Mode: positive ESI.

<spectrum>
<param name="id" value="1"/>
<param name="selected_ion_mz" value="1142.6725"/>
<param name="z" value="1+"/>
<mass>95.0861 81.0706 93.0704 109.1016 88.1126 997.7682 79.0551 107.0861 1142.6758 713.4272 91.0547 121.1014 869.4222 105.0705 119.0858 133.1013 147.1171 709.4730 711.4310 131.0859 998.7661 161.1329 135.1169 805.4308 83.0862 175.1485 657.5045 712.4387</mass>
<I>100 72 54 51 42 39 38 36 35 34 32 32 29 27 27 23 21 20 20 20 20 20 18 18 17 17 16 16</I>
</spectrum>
Small ions: 161.1329 C12H17+, 147.1171 C11H15+, 133.1013 C10H13+, 131.0859 C10H11+, 121.1014 C9H13+, 119.0858 C9H11+, 109.1016 C8H13+, 107.0861 C8H11+, 105.0705 C8H9+, 95.0861 C7H11+, 93.0704 C7H9+, 91.0547 C7H7+, 88.1126 C5H14N+, 83.0862 C6H11+, 81.0706 C6H9+, 79.0551 C6H7+. Formula: undetermined. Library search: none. Retention time: 865 s.

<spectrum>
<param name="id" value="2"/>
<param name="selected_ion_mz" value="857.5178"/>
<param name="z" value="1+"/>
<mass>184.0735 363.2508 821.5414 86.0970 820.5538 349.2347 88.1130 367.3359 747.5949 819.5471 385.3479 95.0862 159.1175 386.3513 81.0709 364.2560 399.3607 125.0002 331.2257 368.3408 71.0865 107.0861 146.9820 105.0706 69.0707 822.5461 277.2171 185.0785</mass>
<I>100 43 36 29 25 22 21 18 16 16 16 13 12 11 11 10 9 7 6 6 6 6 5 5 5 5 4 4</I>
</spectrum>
Precursor loses HCl to 821.5414. Small ions: 159.1175 C12H15+, 107.0861 C8H11+, 105.0706 C8H9+, 95.0862 C7H11+, 88.1130 C5H14N+, 86.0970 C5H12N+, 81.0709 C6H9+, 71.0865 C5H11+. Formula: undetermined. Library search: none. Retention time: 866 s.

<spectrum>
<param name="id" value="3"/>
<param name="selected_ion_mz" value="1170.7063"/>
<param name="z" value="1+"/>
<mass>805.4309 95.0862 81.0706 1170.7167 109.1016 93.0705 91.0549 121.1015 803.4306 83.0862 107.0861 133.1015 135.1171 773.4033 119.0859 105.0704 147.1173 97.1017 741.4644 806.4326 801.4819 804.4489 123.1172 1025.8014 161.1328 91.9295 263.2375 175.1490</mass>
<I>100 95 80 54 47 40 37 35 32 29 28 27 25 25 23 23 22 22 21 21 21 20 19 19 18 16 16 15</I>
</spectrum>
Small ions: 161.1328 C12H17+, 147.1173 C11H15+, 135.1171 C10H15+, 133.1015 C10H13+, 123.1172 C9H15+, 121.1015 C9H13+, 119.0859 C9H11+, 109.1016 C8H13+, 107.0861 C8H11+, 105.0704 C8H9+, 97.1017 C7H13+, 95.0862 C7H11+, 93.0705 C7H9+, 91.0549 C7H7+, 83.0862 C6H11+, 81.0706 C6H9+. Formula: undetermined. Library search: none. Retention time: 868 s.

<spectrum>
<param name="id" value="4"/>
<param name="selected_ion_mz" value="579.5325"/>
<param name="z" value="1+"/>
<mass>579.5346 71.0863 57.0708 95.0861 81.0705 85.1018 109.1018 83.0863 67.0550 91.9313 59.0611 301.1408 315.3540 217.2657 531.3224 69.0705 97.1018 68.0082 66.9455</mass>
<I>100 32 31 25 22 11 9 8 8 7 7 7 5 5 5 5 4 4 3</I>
<assignment>"C37H71O4+ (precursor)" "C5H11+" "C4H9+" "C7H11+" "C6H9+" "C6H13+" "C8H13+" "C6H11+" "C5H7+" "" "" "" "" "" "" "C5H9+" "C7H13+" "" ""</assignment>
</spectrum>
Likely formula C37H72O5 ([M+H-H2O]+, ion C37H71O4+). Class: Glycerolipids. Confidence 0.83. Retention time: 871 s.

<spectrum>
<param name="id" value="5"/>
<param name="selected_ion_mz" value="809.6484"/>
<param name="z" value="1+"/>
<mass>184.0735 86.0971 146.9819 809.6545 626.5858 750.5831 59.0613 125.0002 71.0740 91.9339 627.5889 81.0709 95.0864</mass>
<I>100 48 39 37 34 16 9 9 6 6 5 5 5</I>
<assignment>"" "C5H12N+" "" "C45H91N2NaO6P+ (precursor)" "" "C42H82NNaO6P+ (C3H9N lost)" "C2H7N2+" "" "" "" "" "C6H9+" "C7H11+"</assignment>
</spectrum>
Ion formula probably C45H91N2NaO6P+. Confidence 0.58. Retention time: 871 s.

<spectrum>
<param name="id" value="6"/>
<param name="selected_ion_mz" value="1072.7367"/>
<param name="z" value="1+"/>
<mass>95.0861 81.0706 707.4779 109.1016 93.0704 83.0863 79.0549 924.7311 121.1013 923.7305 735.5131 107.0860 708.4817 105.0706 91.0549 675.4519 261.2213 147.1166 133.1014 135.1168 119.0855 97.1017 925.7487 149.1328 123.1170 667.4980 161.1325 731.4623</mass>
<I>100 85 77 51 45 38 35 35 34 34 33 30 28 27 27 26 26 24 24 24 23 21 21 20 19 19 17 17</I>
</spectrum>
Small ions: 149.1328 C11H17+, 133.1014 C10H13+, 123.1170 C9H15+, 121.1013 C9H13+, 109.1016 C8H13+, 107.0860 C8H11+, 105.0706 C8H9+, 97.1017 C7H13+, 95.0861 C7H11+, 93.0704 C7H9+, 91.0549 C7H7+, 83.0863 C6H11+, 81.0706 C6H9+, 79.0549 C6H7+. Formula: undetermined. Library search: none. Retention time: 872 s.

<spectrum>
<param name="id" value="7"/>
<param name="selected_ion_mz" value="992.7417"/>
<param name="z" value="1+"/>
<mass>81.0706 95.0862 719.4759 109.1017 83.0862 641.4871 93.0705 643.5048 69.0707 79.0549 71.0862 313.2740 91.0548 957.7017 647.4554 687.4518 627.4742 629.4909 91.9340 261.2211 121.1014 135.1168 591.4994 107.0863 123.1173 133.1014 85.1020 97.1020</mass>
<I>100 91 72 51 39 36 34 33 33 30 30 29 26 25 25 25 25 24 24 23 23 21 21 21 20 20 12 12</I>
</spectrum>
Small ions: 133.1014 C10H13+, 123.1173 C9H15+, 121.1014 C9H13+, 109.1017 C8H13+, 107.0863 C8H11+, 97.1020 C7H13+, 95.0862 C7H11+, 93.0705 C7H9+, 91.0548 C7H7+, 85.1020 C6H13+, 83.0862 C6H11+, 81.0706 C6H9+, 79.0549 C6H7+, 71.0862 C5H11+, 69.0707 C5H9+. Formula: undetermined. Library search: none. Retention time: 872 s.

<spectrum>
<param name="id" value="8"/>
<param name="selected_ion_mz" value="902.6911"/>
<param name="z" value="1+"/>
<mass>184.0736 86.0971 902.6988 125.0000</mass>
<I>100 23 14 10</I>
<assignment>"C5H15NO4P+" "C5H12N+" "C50H97NO10P+ (precursor)" "C2H6O4P+"</assignment>
</spectrum>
Ion formula probably C50H97NO10P+. Class: Glycerophospholipids. Confidence 0.79. Retention time: 874 s.

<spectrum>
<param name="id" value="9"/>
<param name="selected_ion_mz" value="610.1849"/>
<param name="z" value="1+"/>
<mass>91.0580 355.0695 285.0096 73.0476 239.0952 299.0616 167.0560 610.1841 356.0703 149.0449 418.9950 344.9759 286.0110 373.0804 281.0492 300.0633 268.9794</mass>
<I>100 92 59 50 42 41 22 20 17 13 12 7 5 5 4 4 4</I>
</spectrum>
Reads as siloxane background ion. Confidence 0.95. Retention time: 875 s.

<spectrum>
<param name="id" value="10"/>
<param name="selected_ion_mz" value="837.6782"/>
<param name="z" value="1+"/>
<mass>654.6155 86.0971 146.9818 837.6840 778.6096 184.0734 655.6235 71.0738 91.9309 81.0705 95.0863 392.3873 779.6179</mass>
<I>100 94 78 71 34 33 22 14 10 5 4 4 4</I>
<assignment>"" "C5H12N+" "" "C47H95N2NaO6P+ (precursor)" "C44H86NNaO6P+ (C3H9N lost)" "" "" "" "" "C6H9+" "C7H11+" "C24H51NNaO+" ""</assignment>
</spectrum>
Likely formula C47H95N2O6P ([M+Na]+, ion C47H95N2NaO6P+). Confidence 0.87. Retention time: 878 s.

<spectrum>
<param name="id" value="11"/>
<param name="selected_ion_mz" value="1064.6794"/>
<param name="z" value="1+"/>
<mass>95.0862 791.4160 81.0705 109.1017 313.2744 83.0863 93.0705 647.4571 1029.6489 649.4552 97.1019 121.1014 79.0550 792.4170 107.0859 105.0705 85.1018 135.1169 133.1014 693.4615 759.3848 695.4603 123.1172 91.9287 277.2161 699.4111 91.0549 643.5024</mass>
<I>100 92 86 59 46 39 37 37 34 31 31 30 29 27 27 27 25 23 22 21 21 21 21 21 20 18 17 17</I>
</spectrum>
Precursor loses H2O + NH3 to 1029.6489. Small ions: 133.1014 C10H13+, 123.1172 C9H15+, 121.1014 C9H13+, 109.1017 C8H13+, 107.0859 C8H11+, 105.0705 C8H9+, 97.1019 C7H13+, 95.0862 C7H11+, 93.0705 C7H9+, 91.0549 C7H7+, 85.1018 C6H13+, 83.0863 C6H11+, 81.0705 C6H9+, 79.0550 C6H7+. Formula: undetermined. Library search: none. Retention time: 879 s.

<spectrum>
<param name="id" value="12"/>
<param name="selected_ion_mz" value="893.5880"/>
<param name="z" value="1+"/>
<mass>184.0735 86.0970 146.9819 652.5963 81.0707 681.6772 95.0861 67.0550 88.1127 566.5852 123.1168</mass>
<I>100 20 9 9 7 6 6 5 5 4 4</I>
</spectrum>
Small ions: 95.0861 C7H11+, 86.0970 C5H12N+, 81.0707 C6H9+. Formula: undetermined. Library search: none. Retention time: 879 s.

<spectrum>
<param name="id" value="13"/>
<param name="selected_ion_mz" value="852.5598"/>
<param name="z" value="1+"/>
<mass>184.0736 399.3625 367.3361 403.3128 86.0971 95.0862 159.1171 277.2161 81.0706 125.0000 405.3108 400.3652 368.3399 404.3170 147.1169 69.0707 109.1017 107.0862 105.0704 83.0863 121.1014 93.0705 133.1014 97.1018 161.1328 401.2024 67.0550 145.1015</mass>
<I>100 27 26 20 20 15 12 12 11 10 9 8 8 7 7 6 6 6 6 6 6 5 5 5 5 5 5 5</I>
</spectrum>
Small ions: 161.1328 C12H17+, 133.1014 C10H13+, 121.1014 C9H13+, 109.1017 C8H13+, 107.0862 C8H11+, 105.0704 C8H9+, 97.1018 C7H13+, 95.0862 C7H11+, 93.0705 C7H9+, 86.0971 C5H12N+, 83.0863 C6H11+, 81.0706 C6H9+, 69.0707 C5H9+. Formula: undetermined. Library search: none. Retention time: 880 s.

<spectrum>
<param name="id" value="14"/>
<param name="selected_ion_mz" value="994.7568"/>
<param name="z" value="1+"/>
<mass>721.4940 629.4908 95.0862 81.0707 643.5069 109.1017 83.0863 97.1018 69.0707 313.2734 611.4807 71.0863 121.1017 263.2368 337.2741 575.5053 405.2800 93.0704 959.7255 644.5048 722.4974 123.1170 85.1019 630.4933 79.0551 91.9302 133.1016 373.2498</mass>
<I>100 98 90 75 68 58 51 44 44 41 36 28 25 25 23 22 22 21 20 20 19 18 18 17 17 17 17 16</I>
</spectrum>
Precursor loses H2O + NH3 to 959.7255. Small ions: 133.1016 C10H13+, 123.1170 C9H15+, 121.1017 C9H13+, 109.1017 C8H13+, 97.1018 C7H13+, 95.0862 C7H11+, 93.0704 C7H9+, 85.1019 C6H13+, 83.0863 C6H11+, 81.0707 C6H9+, 79.0551 C6H7+, 71.0863 C5H11+, 69.0707 C5H9+. Formula: undetermined. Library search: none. Retention time: 882 s.

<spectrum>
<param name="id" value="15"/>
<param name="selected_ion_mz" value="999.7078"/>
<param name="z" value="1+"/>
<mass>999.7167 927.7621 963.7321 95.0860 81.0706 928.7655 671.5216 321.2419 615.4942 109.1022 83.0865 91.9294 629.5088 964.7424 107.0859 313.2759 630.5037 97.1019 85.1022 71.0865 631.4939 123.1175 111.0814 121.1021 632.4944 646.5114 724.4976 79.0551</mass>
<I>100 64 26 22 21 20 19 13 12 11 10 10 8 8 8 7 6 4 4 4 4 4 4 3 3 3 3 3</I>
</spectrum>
Precursor loses HCl to 963.7321. Small ions: 123.1175 C9H15+, 121.1021 C9H13+, 109.1022 C8H13+, 107.0859 C8H11+, 97.1019 C7H13+, 95.0860 C7H11+, 85.1022 C6H13+, 83.0865 C6H11+, 81.0706 C6H9+, 71.0865 C5H11+. Formula: undetermined. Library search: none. Retention time: 882 s.

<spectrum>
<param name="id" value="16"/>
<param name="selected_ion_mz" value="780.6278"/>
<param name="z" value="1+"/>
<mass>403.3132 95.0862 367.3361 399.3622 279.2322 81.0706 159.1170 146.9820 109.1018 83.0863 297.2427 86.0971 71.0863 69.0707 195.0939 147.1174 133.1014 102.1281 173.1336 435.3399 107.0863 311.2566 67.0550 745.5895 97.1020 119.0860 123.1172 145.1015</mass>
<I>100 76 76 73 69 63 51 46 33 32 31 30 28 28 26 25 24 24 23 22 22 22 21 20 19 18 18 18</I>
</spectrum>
Small ions: 173.1336 C13H17+, 147.1174 C11H15+, 145.1015 C11H13+, 133.1014 C10H13+, 123.1172 C9H15+, 119.0860 C9H11+, 109.1018 C8H13+, 107.0863 C8H11+, 102.1281 C6H16N+, 97.1020 C7H13+, 95.0862 C7H11+, 86.0971 C5H12N+, 83.0863 C6H11+, 81.0706 C6H9+, 71.0863 C5H11+, 69.0707 C5H9+, 67.0550 C5H7+. Formula: undetermined. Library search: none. Retention time: 883 s.

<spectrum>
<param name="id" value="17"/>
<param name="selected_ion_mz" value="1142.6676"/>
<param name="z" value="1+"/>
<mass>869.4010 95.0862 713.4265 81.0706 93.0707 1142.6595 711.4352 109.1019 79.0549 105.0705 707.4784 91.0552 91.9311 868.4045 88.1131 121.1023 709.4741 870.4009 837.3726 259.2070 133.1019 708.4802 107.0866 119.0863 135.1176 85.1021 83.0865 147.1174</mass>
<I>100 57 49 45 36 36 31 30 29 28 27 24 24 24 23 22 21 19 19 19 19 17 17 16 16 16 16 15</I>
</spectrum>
Small ions: 147.1174 C11H15+, 135.1176 C10H15+, 133.1019 C10H13+, 121.1023 C9H13+, 119.0863 C9H11+, 109.1019 C8H13+, 107.0866 C8H11+, 105.0705 C8H9+, 95.0862 C7H11+, 93.0707 C7H9+, 91.0552 C7H7+, 88.1131 C5H14N+, 85.1021 C6H13+, 83.0865 C6H11+, 81.0706 C6H9+, 79.0549 C6H7+. Formula: undetermined. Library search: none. Retention time: 884 s.

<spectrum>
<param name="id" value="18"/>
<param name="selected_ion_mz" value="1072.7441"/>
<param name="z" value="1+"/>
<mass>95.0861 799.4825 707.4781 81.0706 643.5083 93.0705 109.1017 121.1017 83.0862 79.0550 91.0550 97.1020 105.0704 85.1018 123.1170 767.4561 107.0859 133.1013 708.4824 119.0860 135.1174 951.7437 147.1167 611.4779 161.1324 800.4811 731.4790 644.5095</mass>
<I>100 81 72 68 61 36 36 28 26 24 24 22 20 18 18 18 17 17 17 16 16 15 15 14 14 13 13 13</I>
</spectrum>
Small ions: 135.1174 C10H15+, 123.1170 C9H15+, 121.1017 C9H13+, 119.0860 C9H11+, 109.1017 C8H13+, 107.0859 C8H11+, 105.0704 C8H9+, 97.1020 C7H13+, 95.0861 C7H11+, 93.0705 C7H9+, 91.0550 C7H7+, 85.1018 C6H13+, 83.0862 C6H11+, 81.0706 C6H9+, 79.0550 C6H7+. Formula: undetermined. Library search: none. Retention time: 886 s.

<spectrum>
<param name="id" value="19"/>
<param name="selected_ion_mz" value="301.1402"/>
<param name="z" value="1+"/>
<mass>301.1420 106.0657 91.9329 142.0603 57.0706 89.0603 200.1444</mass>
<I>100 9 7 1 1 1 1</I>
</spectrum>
Ion formula probably C16H22NaO4+. Possibly formed in the source. Retention time: 887 s.

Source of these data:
Source: Homo sapiens
Acquired on: Q-Exactive
Preparation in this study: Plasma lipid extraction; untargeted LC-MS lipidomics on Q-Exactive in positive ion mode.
Method: positive mode LC-MS, Q-Exactive
Clinical group: early-stage lung cancer
Material: plasma
Title: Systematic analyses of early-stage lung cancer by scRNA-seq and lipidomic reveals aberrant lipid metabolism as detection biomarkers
